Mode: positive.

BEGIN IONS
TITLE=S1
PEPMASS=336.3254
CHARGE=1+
95.085 250 C7H11+
97.101 182 C7H13+
109.101 242 C8H13+
111.117 115 C8H15+
114.091 110 C6H12NO+
121.101 121 C9H13+
123.117 175 C9H15+
128.107 105 C7H14NO+
135.117 130 C10H15+
137.132 115 C10H17+
149.132 124 C11H17+
301.289 552 C22H37+ loss of H2O + NH3
319.299 999 C22H39O+ loss of NH3
336.326 655 C22H42NO+ precursor
END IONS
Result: Tentatively the lipid FA 22:2 amide (C22H41NO, [M+H]+). Observed at 11.9 min.

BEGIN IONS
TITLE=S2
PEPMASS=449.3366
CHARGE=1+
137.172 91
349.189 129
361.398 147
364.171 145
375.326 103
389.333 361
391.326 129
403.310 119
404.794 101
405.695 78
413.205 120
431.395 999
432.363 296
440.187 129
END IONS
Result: Ion formula probably C26H45N2O4+. This scan alone may not settle the call. Some main peaks are unassigned, so the spectrum may be mixed. Observed at 11.6 min.

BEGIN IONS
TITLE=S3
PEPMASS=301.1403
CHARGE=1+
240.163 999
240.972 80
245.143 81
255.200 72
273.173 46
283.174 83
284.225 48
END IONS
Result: The ion is C16H22NaO4+. This scan alone may not settle the call. Observed at 12.5 min.

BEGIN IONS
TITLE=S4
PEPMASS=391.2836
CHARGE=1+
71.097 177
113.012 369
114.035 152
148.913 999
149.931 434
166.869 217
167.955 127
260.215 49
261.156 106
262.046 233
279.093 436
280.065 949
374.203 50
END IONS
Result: Ion formula probably C24H39O4+. This scan alone may not settle the call. Some main peaks are unassigned, so the spectrum may be mixed. Observed at 11.4 min.

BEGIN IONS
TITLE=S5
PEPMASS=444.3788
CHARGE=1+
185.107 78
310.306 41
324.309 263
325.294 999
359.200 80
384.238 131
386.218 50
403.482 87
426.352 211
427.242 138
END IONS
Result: Likely siloxane background ion. This scan alone may not settle the call. Observed at 10.4 min.

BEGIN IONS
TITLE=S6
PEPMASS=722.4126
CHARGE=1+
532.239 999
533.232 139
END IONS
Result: Ion formula probably C42H57N3NaO6+. This scan alone may not settle the call. Observed at 10.5 min.

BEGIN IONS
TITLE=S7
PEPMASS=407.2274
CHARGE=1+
108.978 67 C2H5OS2+
136.973 999 C3H5O2S2+
164.967 91 C4H5O3S2+
182.978 91 C4H7O4S2+
200.113 44
244.069 44
270.143 45
320.654 41
322.817 221
342.755 43
348.257 179
366.274 46
388.188 45
END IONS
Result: Ion formula probably C20H39O4S2+. This spectrum alone may not be enough to confirm it. Observed at 11.5 min.
Chance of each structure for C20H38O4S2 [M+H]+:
  12% CCCCC(CC)COC(=O)CSSCC(=O)OCC(CC)CCCC
  3% CCCCCCCCCCCCCCCCOC(=O)CSSCC(=O)O (in silico)
  85% other

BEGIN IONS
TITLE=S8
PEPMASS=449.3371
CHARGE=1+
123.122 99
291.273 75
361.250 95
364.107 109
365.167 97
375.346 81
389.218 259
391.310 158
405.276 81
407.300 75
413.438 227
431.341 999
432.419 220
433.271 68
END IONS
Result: Ion formula probably C26H45N2O4+. This scan alone may not settle the call. Some main peaks are unassigned, so the spectrum may be mixed. Observed at 12.6 min.

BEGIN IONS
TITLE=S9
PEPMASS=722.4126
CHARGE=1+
191.143 19 C13H19O+
213.125 153 C13H18NaO+
532.278 454
722.413 999 C42H57N3NaO6+ precursor
END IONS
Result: [M+Na]+ of C42H57N3O6; best candidate, uncertain: Antioxidant TH-1790, Cc1cc(C(C)(C)C)c(O)c(C)c1Cn1c(=O)n(Cc2c(C)cc(C(C)(C)C)c(O)c2C)c(=O)n(Cc2c(C)cc(C(C)(C)C)c(O)c2C)c1=O. Class: Benzene and substituted derivatives. Observed at 10.5 min.
Chance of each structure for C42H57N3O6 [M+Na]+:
  57% Antioxidant TH-1790, Cc1cc(C(C)(C)C)c(O)c(C)c1Cn1c(=O)n(Cc2c(C)cc(C(C)(C)C)c(O)c2C)c(=O)n(Cc2c(C)cc(C(C)(C)C)c(O)c2C)c1=O
  4% CCc1cc(Cn2c(=O)n(Cc3cc(CC)c(O)c(C(C)(C)C)c3)c(=O)n(Cc3cc(CC)c(O)c(C(C)(C)C)c3)c2=O)cc(C(C)(C)C)c1O
  4% CC(C)c1cc(Cn2c(=O)n(Cc3cc(C(C)C)c(O)c(C(C)C)c3)c(=O)n(Cc3cc(C(C)C)c(O)c(C(C)C)c3)c2=O)cc(C(C)C)c1O
  35% other

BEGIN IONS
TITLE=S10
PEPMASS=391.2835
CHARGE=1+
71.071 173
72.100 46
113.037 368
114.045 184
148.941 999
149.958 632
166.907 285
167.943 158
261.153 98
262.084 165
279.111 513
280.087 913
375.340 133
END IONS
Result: Ion formula probably C24H39O4+. This scan alone may not settle the call. Some main peaks are unassigned, so the spectrum may be mixed. Observed at 11.7 min.

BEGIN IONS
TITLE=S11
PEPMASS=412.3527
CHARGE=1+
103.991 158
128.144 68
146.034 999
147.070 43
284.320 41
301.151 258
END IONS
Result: The ion is C23H46N3O3+. This scan alone may not settle the call. Observed at 12.1 min.

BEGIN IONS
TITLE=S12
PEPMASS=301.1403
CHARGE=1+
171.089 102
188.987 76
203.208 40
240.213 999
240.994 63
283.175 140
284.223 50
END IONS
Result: The ion is C16H22NaO4+. Another ion of the same compound would help confirm this. Observed at 11.6 min.

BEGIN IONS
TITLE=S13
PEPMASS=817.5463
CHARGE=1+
163.112 226 C11H15O+
164.115 65
219.174 999 C15H23O+
220.178 430
END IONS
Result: Ion formula probably C48H73N4O7+. Observed at 11.9 min.
Chance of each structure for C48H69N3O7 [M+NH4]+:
  7% CC(C)(C)c1cc(Cn2c(=O)n(Cc3cc(C(C)(C)C)c(O)c(C(C)(C)C)c3)c(=O)n(Cc3cc(C(C)(C)C)c(O)c(C(C)(C)CO)c3)c2=O)cc(C(C)(C)C)c1O (in silico)
  5% CC(C)(C)c1cc(Cn2c(=O)n(Cc3cc(C(C)(C)C)c(O)c(C(C)(C)C)c3)c(=O)n(Cc3cc(C(C)(C)C)c(O)c(C(C)(C)C)c3O)c2=O)cc(C(C)(C)C)c1O (in silico)
  4% CC(C)(C)c1cc(Cn2c(=O)n(Cc3cc(C(C)(C)C)c(O)c(C(C)(C)C)c3)c(=O)n(C(O)c3cc(C(C)(C)C)c(O)c(C(C)(C)C)c3)c2=O)cc(C(C)(C)C)c1O (in silico)
  84% other

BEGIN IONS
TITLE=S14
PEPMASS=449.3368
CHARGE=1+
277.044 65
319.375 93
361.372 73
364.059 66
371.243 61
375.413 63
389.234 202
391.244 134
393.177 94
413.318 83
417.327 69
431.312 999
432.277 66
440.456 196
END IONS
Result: Ion formula probably C26H45N2O4+. This scan alone may not settle the call. Some main peaks are unassigned, so the spectrum may be mixed. Observed at 11.3 min.

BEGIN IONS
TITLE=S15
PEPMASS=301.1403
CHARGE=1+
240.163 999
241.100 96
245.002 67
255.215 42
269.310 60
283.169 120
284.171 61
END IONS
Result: The ion is C16H22NaO4+. Another ion of the same compound would help confirm this. Observed at 12.7 min.

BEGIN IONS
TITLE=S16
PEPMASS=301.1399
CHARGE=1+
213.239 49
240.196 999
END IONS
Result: Ion formula probably C16H22NaO4+. This scan alone may not settle the call. Observed at 11.8 min.

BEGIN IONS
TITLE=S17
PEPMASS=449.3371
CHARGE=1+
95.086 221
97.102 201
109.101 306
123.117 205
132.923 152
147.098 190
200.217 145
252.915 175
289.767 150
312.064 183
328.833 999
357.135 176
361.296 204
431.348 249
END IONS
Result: Ion formula probably C26H45N2O4+. This scan alone may not settle the call. Observed at 12.6 min.

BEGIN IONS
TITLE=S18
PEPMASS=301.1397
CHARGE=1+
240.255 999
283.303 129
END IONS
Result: The ion is C16H22NaO4+. Another ion of the same compound would help confirm this. Observed at 10.6 min.

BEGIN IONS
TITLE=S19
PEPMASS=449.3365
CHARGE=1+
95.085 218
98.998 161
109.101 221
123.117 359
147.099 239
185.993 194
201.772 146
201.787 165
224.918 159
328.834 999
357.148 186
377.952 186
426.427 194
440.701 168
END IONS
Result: Fragments with one fitting formula: 123.117 C9H15+, 109.101 C8H13+, 95.085 C7H11+. Observed at 12.2 min.

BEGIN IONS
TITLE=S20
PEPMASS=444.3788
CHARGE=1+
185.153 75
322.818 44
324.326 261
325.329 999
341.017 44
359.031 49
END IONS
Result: Likely siloxane background ion. This scan alone may not settle the call. Observed at 10.4 min.

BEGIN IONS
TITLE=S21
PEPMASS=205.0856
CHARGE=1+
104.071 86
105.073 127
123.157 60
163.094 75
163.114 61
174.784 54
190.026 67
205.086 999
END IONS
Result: The ion is C12H13O3+. This scan alone may not settle the call. Observed at 12.1 min.

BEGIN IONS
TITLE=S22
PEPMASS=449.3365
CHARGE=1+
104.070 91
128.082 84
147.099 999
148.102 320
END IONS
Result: Ion formula probably C26H45N2O4+. This scan alone may not settle the call. Some main peaks are unassigned, so the spectrum may be mixed. Observed at 11.7 min.

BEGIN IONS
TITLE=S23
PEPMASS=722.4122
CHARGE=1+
213.125 150 C13H18NaO+
532.278 444
722.413 999 C42H57N3NaO6+ precursor
END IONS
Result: [M+Na]+ of C42H57N3O6; best candidate, uncertain: Antioxidant TH-1790, Cc1cc(C(C)(C)C)c(O)c(C)c1Cn1c(=O)n(Cc2c(C)cc(C(C)(C)C)c(O)c2C)c(=O)n(Cc2c(C)cc(C(C)(C)C)c(O)c2C)c1=O. Class: Benzene and substituted derivatives. Observed at 10.6 min.
Chance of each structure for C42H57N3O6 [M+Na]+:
  57% Antioxidant TH-1790, Cc1cc(C(C)(C)C)c(O)c(C)c1Cn1c(=O)n(Cc2c(C)cc(C(C)(C)C)c(O)c2C)c(=O)n(Cc2c(C)cc(C(C)(C)C)c(O)c2C)c1=O
  4% CCc1cc(Cn2c(=O)n(Cc3cc(CC)c(O)c(C(C)(C)C)c3)c(=O)n(Cc3cc(CC)c(O)c(C(C)(C)C)c3)c2=O)cc(C(C)(C)C)c1O
  4% CC(C)c1cc(Cn2c(=O)n(Cc3cc(C(C)C)c(O)c(C(C)C)c3)c(=O)n(Cc3cc(C(C)C)c(O)c(C(C)C)c3)c2=O)cc(C(C)C)c1O
  35% other

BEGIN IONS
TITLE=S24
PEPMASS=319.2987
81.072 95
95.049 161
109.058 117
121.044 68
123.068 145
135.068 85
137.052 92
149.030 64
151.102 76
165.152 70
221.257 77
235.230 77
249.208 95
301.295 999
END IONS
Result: The ion is C22H39O+. This scan alone may not settle the call. Some main peaks are unassigned, so the spectrum may be mixed. Observed at 12.1 min.

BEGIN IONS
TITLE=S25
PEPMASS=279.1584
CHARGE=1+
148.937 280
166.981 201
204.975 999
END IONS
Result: Ion formula probably C16H23O4+. Some main peaks are unassigned, so the spectrum may be mixed. Observed at 11.7 min.

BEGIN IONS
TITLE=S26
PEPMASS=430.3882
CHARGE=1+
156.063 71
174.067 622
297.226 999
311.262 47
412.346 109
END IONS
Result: The ion is C25H52NO4+. This scan alone may not settle the call. Some main peaks are unassigned, so the spectrum may be mixed. Observed at 12.2 min.

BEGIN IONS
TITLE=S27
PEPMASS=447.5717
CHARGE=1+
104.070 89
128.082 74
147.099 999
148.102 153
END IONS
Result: Fragments with one fitting formula: 128.082 C5H10N3O+, 104.070 C4H10NO2+. Observed at 11.8 min.

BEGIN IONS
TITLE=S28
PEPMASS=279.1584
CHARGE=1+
149.023 999 C8H5O3+
END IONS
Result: C16H23O4+; most likely C16H22O4 as [M+H]+. No structure assigned. Class: Benzene and substituted derivatives. Observed at 10.7 min.
Chance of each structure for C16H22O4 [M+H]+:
  32% Dibutyl phthalate, CCCCOC(=O)c1ccccc1C(=O)OCCCC
  6% Diisobutyl phthalate, CC(C)COC(=O)c1ccccc1C(=O)OCC(C)C
  5% Octyl hydrogen phthalate, CCCCCCCCOC(=O)c1ccccc1C(=O)O
  57% other

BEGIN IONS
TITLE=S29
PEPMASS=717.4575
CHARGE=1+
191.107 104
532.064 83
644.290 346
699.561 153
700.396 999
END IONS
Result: Ion formula probably C42H61N4O6+. This scan alone may not settle the call. Some main peaks are unassigned, so the spectrum may be mixed. Observed at 10.5 min.

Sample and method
Organism: Homo sapiens
MS platform: LTQ Velos ETD
Preparation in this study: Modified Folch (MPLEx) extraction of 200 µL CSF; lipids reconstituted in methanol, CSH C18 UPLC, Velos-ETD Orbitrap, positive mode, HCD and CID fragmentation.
Clinical group: undiagnosed disease patient or family member
Material: cerebrospinal fluid
Method: lipidomics LC-MS/MS positive mode
Title: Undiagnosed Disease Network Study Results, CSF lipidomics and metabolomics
